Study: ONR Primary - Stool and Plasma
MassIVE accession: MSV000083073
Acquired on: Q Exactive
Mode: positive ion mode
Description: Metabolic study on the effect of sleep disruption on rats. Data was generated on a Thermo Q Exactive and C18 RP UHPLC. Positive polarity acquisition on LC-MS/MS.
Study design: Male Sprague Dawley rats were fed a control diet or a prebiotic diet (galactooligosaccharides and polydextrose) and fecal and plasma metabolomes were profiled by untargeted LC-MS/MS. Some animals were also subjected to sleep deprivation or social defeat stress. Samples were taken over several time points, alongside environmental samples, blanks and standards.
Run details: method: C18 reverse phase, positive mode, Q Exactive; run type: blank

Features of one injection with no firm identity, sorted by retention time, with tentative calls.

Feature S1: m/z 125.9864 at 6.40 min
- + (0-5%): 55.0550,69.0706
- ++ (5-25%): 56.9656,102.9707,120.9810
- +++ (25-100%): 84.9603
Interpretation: Probably not a sample metabolite as such: calcium adduct ion, CaC3H4NO2+. Confidence 0.65.

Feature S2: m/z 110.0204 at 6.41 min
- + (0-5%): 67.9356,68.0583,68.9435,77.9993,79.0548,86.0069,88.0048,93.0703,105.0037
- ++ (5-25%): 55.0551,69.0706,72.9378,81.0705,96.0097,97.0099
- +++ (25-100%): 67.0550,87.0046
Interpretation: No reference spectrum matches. Formula: undetermined.

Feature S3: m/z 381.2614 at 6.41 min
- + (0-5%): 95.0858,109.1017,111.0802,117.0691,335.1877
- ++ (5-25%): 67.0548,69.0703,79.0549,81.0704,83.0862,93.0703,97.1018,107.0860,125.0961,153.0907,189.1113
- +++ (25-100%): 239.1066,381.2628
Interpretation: Best ion formula, uncertain: C20H38NaO5+. This ion alone may not settle the call. Confidence 0.61.
